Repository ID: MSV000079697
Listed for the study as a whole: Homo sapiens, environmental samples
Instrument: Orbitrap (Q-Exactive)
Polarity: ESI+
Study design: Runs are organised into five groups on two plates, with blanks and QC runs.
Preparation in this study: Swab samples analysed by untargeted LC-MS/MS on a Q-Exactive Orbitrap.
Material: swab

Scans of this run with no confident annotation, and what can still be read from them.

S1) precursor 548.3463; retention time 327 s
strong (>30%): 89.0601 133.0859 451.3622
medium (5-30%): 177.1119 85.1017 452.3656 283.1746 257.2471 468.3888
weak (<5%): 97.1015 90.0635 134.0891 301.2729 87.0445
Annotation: [M+NH4]+ of C24H50O10S; a weak lead is CCCCCCCCCCCCOCCOCCOCCOCCOCCOCCOS(=O)(=O)O or something close to it. Confidence 0.57.
Fragment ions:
- 85.1017 C6H13+
- 89.0601 C4H9O2+
- 97.1015 C7H13+
- 133.0859 C6H13O3+
- 177.1119 C8H17O4+
- 257.2471 C16H33O2+
- 283.1746 C12H27O7+
- 451.3622 C24H51O7+ (loss of H3NO3S)
Ranked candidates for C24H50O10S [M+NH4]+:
- CCCCCCCCCCCCOCCOCCOCCOCCOCCOCCOS(=O)(=O)O: 0.57
- other: 0.43

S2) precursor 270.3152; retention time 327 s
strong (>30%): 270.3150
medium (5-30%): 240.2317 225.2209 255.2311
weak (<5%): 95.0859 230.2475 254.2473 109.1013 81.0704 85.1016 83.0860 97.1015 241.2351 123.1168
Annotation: Best ion formula, uncertain: C18H40N+. This spectrum alone may not be enough to confirm it.

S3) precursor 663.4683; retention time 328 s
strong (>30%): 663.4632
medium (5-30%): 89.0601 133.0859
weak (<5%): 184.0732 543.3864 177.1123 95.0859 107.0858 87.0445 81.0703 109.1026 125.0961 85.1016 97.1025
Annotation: [M+Na]+ of C33H68O11; a weak lead is C13-Alcohol-10-ethoxylate, CCCCCCCCCCCCCOCCOCCOCCOCCOCCOCCOCCOCCOCCOCCO or something close to it. This ion alone may not settle the call. Confidence 0.51.
Fragment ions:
- 81.0703 C6H9+
- 85.1016 C6H13+
- 87.0445 C4H7O2+
- 89.0601 C4H9O2+
- 95.0859 C7H11+
- 107.0858 C8H11+
- 133.0859 C6H13O3+
- 177.1123 C8H17O4+
- 184.0732 C9H12O4+•
- 543.3864 C28H56NaO8+
- 663.4632 C33H68NaO11+ (precursor)

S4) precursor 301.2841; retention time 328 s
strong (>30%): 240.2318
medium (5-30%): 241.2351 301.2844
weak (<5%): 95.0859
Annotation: Likely lauramidopropyl dimethylamine oxide, CCCCCCCCCCCC(=O)NCCC[N+](C)(C)[O-] or a close isomer (C17H36N2O2, [M+H]+). Confidence 0.76.
Fragment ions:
- 240.2318 C15H30NO+ (loss of C2H7NO)
- 301.2844 C17H37N2O2+ (precursor)
Ranked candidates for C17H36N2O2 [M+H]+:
- lauramidopropyl dimethylamine oxide, CCCCCCCCCCCC(=O)NCCC[N+](C)(C)[O-]: 0.76
- other: 0.24

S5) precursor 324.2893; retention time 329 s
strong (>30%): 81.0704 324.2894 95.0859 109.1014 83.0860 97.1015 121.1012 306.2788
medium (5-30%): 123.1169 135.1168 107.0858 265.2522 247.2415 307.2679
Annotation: Ion C20H38NO2+, likely [M+H]+ of C20H37NO2; structure open. Confidence 0.95.
Fragment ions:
- 81.0704 C6H9+
- 83.0860 C6H11+
- 95.0859 C7H11+
- 97.1015 C7H13+
- 107.0858 C8H11+
- 109.1014 C8H13+
- 121.1012 C9H13+
- 123.1169 C9H15+
- 135.1168 C10H15+
- 247.2415 C18H31+ (loss of C2H7NO2)
- 265.2522 C18H33O+ (loss of C2H5NO)
- 306.2788 C20H36NO+ (loss of H2O)
- 324.2894 C20H38NO2+ (precursor)

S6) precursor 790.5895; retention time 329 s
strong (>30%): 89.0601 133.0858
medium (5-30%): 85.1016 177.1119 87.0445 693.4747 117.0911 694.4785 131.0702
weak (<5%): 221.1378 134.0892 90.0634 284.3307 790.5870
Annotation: Ion C39H84NO14+, likely [M+NH4]+ of C39H80O14; structure open. Confidence 0.83.
Fragment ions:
- 85.1016 C6H13+
- 87.0445 C4H7O2+
- 89.0601 C4H9O2+
- 117.0911 C6H13O2+
- 131.0702 C6H11O3+
- 133.0858 C6H13O3+
- 177.1119 C8H17O4+
- 221.1378 C10H21O5+
- 284.3307 C19H42N+
- 790.5870 C39H84NO14+ (precursor)
Ranked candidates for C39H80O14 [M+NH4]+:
- CCCCCCCCCCCCCOCCOCCOCCOCCOCCOCCOCCOCCOCCOCCOCCOCCOCCO: 0.45
- CC(C)CCCCCCCCCCOCCOCCOCCOCCOCCOCCOCCOCCOCCOCCOCCOCCOCCO: 0.05
- other: 0.50

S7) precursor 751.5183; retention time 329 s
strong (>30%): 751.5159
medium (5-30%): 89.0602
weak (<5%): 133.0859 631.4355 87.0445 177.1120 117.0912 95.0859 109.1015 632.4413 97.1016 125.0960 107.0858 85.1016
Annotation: Ion C37H76NaO13+, likely [M+Na]+ of C37H76O13; structure open. This ion alone may not settle the call. Confidence 0.72.
Fragment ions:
- 85.1016 C6H13+
- 87.0445 C4H7O2+
- 89.0602 C4H9O2+
- 95.0859 C7H11+
- 97.1016 C7H13+
- 107.0858 C8H11+
- 109.1015 C8H13+
- 117.0912 C6H13O2+
- 133.0859 C6H13O3+
- 177.1120 C8H17O4+
- 751.5159 C37H76NaO13+ (precursor)

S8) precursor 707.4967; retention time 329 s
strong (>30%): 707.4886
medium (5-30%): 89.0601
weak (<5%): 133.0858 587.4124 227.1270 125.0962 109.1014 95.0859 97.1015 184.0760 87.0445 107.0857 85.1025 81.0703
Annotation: Small ions: 133.0858 C6H13O3+, 109.1014 C8H13+, 107.0857 C8H11+, 97.1015 C7H13+, 95.0859 C7H11+, 89.0601 C4H9O2+, 87.0445 C4H7O2+, 81.0703 C6H9+. Commonly read as 133.0858 (polyethylene glycol unit), 89.0601 (polyethylene glycol unit), though other structures fit. Ranked ion formulas (unconfirmed): C36H72N2O9P+ 0.17. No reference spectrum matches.

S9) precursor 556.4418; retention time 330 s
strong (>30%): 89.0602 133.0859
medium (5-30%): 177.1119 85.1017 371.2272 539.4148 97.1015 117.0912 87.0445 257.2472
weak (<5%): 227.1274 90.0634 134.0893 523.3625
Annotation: [M+NH4]+ of C28H58O9; a weak lead is Octaethylene glycol monododecyl ether, CCCCCCCCCCCCOCCOCCOCCOCCOCCOCCOCCOCCO or something close to it. Class: Organooxygen compounds. Confidence 0.57.
Fragment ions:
- 85.1017 C6H13+
- 87.0445 C4H7O2+
- 89.0602 C4H9O2+
- 97.1015 C7H13+
- 117.0912 C6H13O2+
- 133.0859 C6H13O3+
- 177.1119 C8H17O4+
- 227.1274 C12H19O4+
- 257.2472 C16H33O2+
- 371.2272 C16H35O9+
- 539.4148 C28H59O9+ (loss of NH3)
Ranked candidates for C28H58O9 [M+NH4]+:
- Octaethylene glycol monododecyl ether, CCCCCCCCCCCCOCCOCCOCCOCCOCCOCCOCCOCCO: 0.57
- other: 0.43

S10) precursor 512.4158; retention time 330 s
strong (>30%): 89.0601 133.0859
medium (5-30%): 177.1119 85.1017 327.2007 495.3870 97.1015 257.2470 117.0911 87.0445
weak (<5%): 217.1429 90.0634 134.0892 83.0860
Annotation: [M+NH4]+ of C26H54O8; a weak lead is Dodecylheptaglycol, CCCCCCCCCCCCOCCOCCOCCOCCOCCOCCOCCO or something close to it. Class: Organooxygen compounds. Confidence 0.69.
Fragment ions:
- 85.1017 C6H13+
- 87.0445 C4H7O2+
- 89.0601 C4H9O2+
- 97.1015 C7H13+
- 117.0911 C6H13O2+
- 133.0859 C6H13O3+
- 177.1119 C8H17O4+
- 217.1429 C11H21O4+
- 257.2470 C16H33O2+
- 327.2007 C14H31O8+
- 495.3870 C26H55O8+ (loss of NH3)
Ranked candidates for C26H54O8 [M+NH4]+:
- Dodecylheptaglycol, CCCCCCCCCCCCOCCOCCOCCOCCOCCOCCOCCO: 0.69
- other: 0.31

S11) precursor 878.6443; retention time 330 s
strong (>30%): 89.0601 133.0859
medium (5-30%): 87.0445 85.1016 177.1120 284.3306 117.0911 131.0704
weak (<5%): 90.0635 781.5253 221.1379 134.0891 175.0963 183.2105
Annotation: Ion C43H92NO16+, likely [M+NH4]+ of C43H88O16; structure open. Confidence 0.71.
Fragment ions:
- 85.1016 C6H13+
- 87.0445 C4H7O2+
- 89.0601 C4H9O2+
- 117.0911 C6H13O2+
- 131.0704 C6H11O3+
- 133.0859 C6H13O3+
- 177.1120 C8H17O4+
- 221.1379 C10H21O5+
- 284.3306 C19H42N+
Ranked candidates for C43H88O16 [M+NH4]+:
- CCCCCCCCCCCCCOCCOCCOCCOCCOCCOCCOCCOCCOCCOCCOCCOCCOCCOCCOCCO: 0.36
- CC(C)CCCCCCCCCCOCCOCCOCCOCCOCCOCCOCCOCCOCCOCCOCCOCCOCCOCCOCCO: 0.07
- other: 0.57

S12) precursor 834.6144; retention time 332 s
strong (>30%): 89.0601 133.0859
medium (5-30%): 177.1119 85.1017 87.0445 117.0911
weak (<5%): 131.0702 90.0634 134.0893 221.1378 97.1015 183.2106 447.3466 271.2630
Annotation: [M+NH4]+ of C41H84O15; a weak lead is CCCCCCCCCCCCCOCCOCCOCCOCCOCCOCCOCCOCCOCCOCCOCCOCCOCCOCCO or something close to it. Confidence 0.51.
Fragment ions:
- 85.1017 C6H13+
- 87.0445 C4H7O2+
- 89.0601 C4H9O2+
- 117.0911 C6H13O2+
- 131.0702 C6H11O3+
- 133.0859 C6H13O3+
- 177.1119 C8H17O4+
Ranked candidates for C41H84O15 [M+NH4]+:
- CCCCCCCCCCCCCOCCOCCOCCOCCOCCOCCOCCOCCOCCOCCOCCOCCOCCOCCO: 0.37
- CC(C)CCCCCCCCCCOCCOCCOCCOCCOCCOCCOCCOCCOCCOCCOCCOCCOCCOCCO: 0.05
- other: 0.58

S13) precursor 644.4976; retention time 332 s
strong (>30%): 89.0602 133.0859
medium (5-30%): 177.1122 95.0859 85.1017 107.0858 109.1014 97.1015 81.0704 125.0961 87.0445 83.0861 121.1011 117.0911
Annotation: Small ions: 133.0859 C6H13O3+, 121.1011 C9H13+, 117.0911 C6H13O2+, 109.1014 C8H13+, 107.0858 C8H11+, 97.1015 C7H13+, 95.0859 C7H11+, 89.0602 C4H9O2+, 87.0445 C4H7O2+, 85.1017 C6H13+, 83.0861 C6H11+, 81.0704 C6H9+. Commonly read as 133.0859 (polyethylene glycol unit), 89.0602 (polyethylene glycol unit), though other structures fit. No confident formula. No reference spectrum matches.

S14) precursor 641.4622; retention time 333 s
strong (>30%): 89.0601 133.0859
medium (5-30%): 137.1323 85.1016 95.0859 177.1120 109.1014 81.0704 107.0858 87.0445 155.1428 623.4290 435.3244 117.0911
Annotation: Small ions: 137.1323 C10H17+, 133.0859 C6H13O3+, 117.0911 C6H13O2+, 109.1014 C8H13+, 107.0858 C8H11+, 95.0859 C7H11+, 89.0601 C4H9O2+, 87.0445 C4H7O2+, 85.1016 C6H13+, 81.0704 C6H9+. Commonly read as 133.0859 (polyethylene glycol unit), 89.0601 (polyethylene glycol unit), though other structures fit. No confident formula. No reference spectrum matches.

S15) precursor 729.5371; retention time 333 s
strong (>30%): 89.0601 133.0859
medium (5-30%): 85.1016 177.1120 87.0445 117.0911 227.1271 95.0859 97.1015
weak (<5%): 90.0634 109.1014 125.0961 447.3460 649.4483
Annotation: Ion C37H77O13+, likely [M+H]+ of C37H76O13; structure open. A better scan would help confirm this. Confidence 0.86.
Fragment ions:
- 85.1016 C6H13+
- 87.0445 C4H7O2+
- 89.0601 C4H9O2+
- 95.0859 C7H11+
- 97.1015 C7H13+
- 109.1014 C8H13+
- 117.0911 C6H13O2+
- 133.0859 C6H13O3+
- 177.1120 C8H17O4+
- 227.1271 C12H19O4+
Ranked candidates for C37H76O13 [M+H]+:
- CCCCCCCCCCCCCOCCOCCOCCOCCOCCOCCOCCOCCOCCOCCOCCOCCO: 0.29
- CC(C)CCCCCCCCCCOCCOCCOCCOCCOCCOCCOCCOCCOCCOCCOCCOCCO: 0.05
- CCCCCCC(CCCCC)COCCOCCOCCOCCOCCOCCOCCOCCOCCOCCOCCOCCO: 0.04
- CCCCCCCC(CCCCC)OCCOCCOCCOCCOCCOCCOCCOCCOCCOCCOCCOCCO: 0.04
- other: 0.58

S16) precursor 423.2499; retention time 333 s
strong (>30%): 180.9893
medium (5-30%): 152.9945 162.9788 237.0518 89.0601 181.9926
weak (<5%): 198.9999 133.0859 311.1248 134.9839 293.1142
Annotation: [M+H]+ of C20H39O7P, probably dibutyl 2-dibutoxyphosphorylbutanedioate, CCCCOC(=O)CC(C(=O)OCCCC)P(=O)(OCCCC)OCCCC. Confidence 0.75.
Fragment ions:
- 89.0601 C4H9O2+
- 133.0859 C6H13O3+
- 152.9945 C3H6O5P+
- 162.9788 C4H4O5P+
- 180.9893 C4H6O6P+
- 198.9999 C4H8O7P+
- 237.0518 C8H14O6P+
Ranked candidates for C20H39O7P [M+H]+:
- dibutyl 2-dibutoxyphosphorylbutanedioate, CCCCOC(=O)CC(C(=O)OCCCC)P(=O)(OCCCC)OCCCC: 0.75
- other: 0.25

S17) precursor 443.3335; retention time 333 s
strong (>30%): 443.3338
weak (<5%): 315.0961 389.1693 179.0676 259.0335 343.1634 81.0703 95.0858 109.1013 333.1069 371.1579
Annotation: Composition C23H48NaO6+; not identified further. This ion alone may not settle the call.

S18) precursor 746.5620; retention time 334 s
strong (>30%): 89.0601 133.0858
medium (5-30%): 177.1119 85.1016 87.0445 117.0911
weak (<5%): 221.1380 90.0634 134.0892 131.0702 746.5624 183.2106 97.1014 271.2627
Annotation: [M+NH4]+ of C37H76O13; a weak lead is CCCCCCCCCCCCCOCCOCCOCCOCCOCCOCCOCCOCCOCCOCCOCCOCCO or something close to it. Confidence 0.51.
Fragment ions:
- 85.1016 C6H13+
- 87.0445 C4H7O2+
- 89.0601 C4H9O2+
- 117.0911 C6H13O2+
- 133.0858 C6H13O3+
- 177.1119 C8H17O4+
- 221.1380 C10H21O5+
- 746.5624 C37H80NO13+ (precursor)
Ranked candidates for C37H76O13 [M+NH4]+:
- CCCCCCCCCCCCCOCCOCCOCCOCCOCCOCCOCCOCCOCCOCCOCCOCCO: 0.37
- CC(C)CCCCCCCCCCOCCOCCOCCOCCOCCOCCOCCOCCOCCOCCOCCOCCO: 0.04
- other: 0.59

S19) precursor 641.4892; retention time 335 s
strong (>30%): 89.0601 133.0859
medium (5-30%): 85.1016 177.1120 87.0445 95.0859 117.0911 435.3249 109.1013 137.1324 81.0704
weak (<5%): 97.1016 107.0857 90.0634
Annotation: Small ions: 137.1324 C10H17+, 133.0859 C6H13O3+, 117.0911 C6H13O2+, 109.1013 C8H13+, 95.0859 C7H11+, 89.0601 C4H9O2+, 87.0445 C4H7O2+, 85.1016 C6H13+, 81.0704 C6H9+. Commonly read as 133.0859 (polyethylene glycol unit), 89.0601 (polyethylene glycol unit), though other structures fit. No confident formula. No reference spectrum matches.

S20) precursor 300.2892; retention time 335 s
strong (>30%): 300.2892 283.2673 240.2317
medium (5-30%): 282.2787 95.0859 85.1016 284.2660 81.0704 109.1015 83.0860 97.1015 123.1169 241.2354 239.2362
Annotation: Composition C18H38NO2+; not identified further. Confidence 1.00.
Fragment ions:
- 81.0704 C6H9+
- 83.0860 C6H11+
- 85.1016 C6H13+
- 95.0859 C7H11+
- 97.1015 C7H13+
- 109.1015 C8H13+
- 123.1169 C9H15+
- 239.2362 C16H31O+ (loss of C2H7NO)
- 240.2317 C15H30NO+ (loss of C3H8O)
- 282.2787 C18H36NO+ (loss of H2O)
- 300.2892 C18H38NO2+ (precursor)

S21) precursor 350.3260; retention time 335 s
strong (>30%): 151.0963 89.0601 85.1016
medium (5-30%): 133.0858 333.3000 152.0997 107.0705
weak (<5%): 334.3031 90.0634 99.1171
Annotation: [M+NH4]+ of C19H40O4; a weak lead is 2-[2-(2-tridecoxyethoxy)ethoxy]ethanol, CCCCCCCCCCCCCOCCOCCOCCO or something close to it. Confidence 0.56.
Fragment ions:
- 85.1016 C6H13+
- 107.0705 C4H11O3+
- 151.0963 C6H15O4+
- 333.3000 C19H41O4+ (loss of NH3)
Ranked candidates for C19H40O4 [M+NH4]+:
- 2-[2-(2-tridecoxyethoxy)ethoxy]ethanol, CCCCCCCCCCCCCOCCOCCOCCO: 0.56
- 2-[2-[2-(11-methyldodecoxy)ethoxy]ethoxy]ethanol, CC(C)CCCCCCCCCCOCCOCCOCCO: 0.07
- other: 0.37

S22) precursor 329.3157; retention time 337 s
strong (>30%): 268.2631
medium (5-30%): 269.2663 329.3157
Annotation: Likely N,N-dimethyl-3-(tetradecanoylamino)propan-1-amine oxide, CCCCCCCCCCCCCC(=O)NCCC[N+](C)(C)[O-] or a close isomer (C19H40N2O2, [M+H]+). Confidence 0.72.
Fragment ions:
- 268.2631 C17H34NO+ (loss of C2H7NO)
- 329.3157 C19H41N2O2+ (precursor)
Ranked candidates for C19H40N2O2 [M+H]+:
- N,N-dimethyl-3-(tetradecanoylamino)propan-1-amine oxide, CCCCCCCCCCCCCC(=O)NCCC[N+](C)(C)[O-]: 0.72
- other: 0.28

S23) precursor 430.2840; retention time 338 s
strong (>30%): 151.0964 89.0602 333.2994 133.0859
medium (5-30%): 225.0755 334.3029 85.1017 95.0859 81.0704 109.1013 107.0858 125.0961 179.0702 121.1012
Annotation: Small ions: 133.0859 C6H13O3+, 121.1012 C9H13+, 109.1013 C8H13+, 107.0858 C8H11+, 95.0859 C7H11+, 89.0602 C4H9O2+, 85.1017 C6H13+, 81.0704 C6H9+. Commonly read as 133.0859 (polyethylene glycol unit), 89.0602 (polyethylene glycol unit), though other structures fit. No confident formula. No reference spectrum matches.

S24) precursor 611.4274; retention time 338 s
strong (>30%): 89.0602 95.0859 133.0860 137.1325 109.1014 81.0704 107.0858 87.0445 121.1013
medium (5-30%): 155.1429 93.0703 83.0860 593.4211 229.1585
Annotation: Best ion formula, uncertain: C38H59O6+. Confidence 0.78.
Fragment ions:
- 81.0704 C6H9+
- 83.0860 C6H11+
- 87.0445 C4H7O2+
- 93.0703 C7H9+
- 95.0859 C7H11+
- 107.0858 C8H11+
- 109.1014 C8H13+
- 121.1013 C9H13+
- 137.1325 C10H17+
- 155.1429 C10H19O+
- 229.1585 C16H21O+
- 593.4211 C38H57O5+ (loss of H2O)

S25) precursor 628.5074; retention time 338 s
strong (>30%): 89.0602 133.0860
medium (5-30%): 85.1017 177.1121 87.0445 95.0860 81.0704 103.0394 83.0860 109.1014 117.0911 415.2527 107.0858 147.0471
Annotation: Small ions: 133.0860 C6H13O3+, 117.0911 C6H13O2+, 109.1014 C8H13+, 107.0858 C8H11+, 103.0394 C4H7O3+, 95.0860 C7H11+, 89.0602 C4H9O2+, 87.0445 C4H7O2+, 85.1017 C6H13+, 83.0860 C6H11+, 81.0704 C6H9+. Commonly read as 133.0860 (polyethylene glycol unit), 89.0602 (polyethylene glycol unit), though other structures fit. No confident formula. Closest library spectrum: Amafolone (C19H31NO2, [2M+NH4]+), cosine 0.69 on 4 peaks; too weak to name it.

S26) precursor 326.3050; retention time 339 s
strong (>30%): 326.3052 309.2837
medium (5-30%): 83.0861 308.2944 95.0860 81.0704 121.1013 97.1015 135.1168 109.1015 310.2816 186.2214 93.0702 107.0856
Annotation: Composition C20H40NO2+; not identified further. Confidence 1.00.
Fragment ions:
- 81.0704 C6H9+
- 83.0861 C6H11+
- 93.0702 C7H9+
- 95.0860 C7H11+
- 97.1015 C7H13+
- 107.0856 C8H11+
- 109.1015 C8H13+
- 121.1013 C9H13+
- 135.1168 C10H15+
- 186.2214 C12H28N+
- 308.2944 C20H38NO+ (loss of H2O)
- 326.3052 C20H40NO2+ (precursor)

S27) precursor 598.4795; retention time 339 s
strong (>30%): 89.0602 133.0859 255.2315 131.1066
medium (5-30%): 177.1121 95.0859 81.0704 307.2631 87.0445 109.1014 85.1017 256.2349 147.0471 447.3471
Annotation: Small ions: 133.0859 C6H13O3+, 131.1066 C7H15O2+, 109.1014 C8H13+, 95.0859 C7H11+, 89.0602 C4H9O2+, 87.0445 C4H7O2+, 85.1017 C6H13+, 81.0704 C6H9+. Commonly read as 133.0859 (polyethylene glycol unit), 89.0602 (polyethylene glycol unit), though other structures fit. No confident formula. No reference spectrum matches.

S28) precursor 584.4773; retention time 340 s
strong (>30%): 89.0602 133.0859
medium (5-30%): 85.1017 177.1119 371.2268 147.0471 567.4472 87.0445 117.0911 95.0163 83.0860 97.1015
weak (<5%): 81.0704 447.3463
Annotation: Small ions: 133.0859 C6H13O3+, 117.0911 C6H13O2+, 97.1015 C7H13+, 89.0602 C4H9O2+, 87.0445 C4H7O2+, 85.1017 C6H13+, 83.0860 C6H11+. Commonly read as 133.0859 (polyethylene glycol unit), 89.0602 (polyethylene glycol unit), though other structures fit. No confident formula. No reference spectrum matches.

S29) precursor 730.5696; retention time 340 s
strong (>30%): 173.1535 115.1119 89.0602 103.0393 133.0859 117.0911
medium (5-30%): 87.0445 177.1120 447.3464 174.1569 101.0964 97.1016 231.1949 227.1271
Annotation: Ion C37H80NO12+, likely [M+NH4]+ of C37H76O12; structure open. A better scan would help confirm this. Confidence 0.71.
Fragment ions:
- 87.0445 C4H7O2+
- 89.0602 C4H9O2+
- 97.1016 C7H13+
- 101.0964 C6H13O+
- 103.0393 C4H7O3+
- 115.1119 C7H15O+
- 117.0911 C6H13O2+
- 133.0859 C6H13O3+
- 173.1535 C10H21O2+
- 177.1120 C8H17O4+
- 227.1271 C12H19O4+
- 231.1949 C13H27O3+
Ranked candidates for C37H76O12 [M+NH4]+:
- CCCCCCCCCCCCCCCOCCOCCOCCOCCOCCOCCOCCOCCOCCOCCOCCO: 0.30
- other: 0.70
